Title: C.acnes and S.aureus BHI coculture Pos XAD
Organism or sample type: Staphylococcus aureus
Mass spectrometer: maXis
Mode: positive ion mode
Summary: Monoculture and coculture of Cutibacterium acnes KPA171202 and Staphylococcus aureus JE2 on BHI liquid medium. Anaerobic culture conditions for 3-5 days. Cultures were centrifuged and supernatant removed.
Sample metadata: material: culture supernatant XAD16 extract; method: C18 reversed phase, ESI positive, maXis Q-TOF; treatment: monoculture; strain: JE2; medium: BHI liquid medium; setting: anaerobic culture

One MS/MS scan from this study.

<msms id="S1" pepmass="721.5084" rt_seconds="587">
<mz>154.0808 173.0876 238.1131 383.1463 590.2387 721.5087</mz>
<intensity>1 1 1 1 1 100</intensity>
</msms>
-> Ion formula probably C36H74NaO12+. Another ion of the same compound would help confirm this.
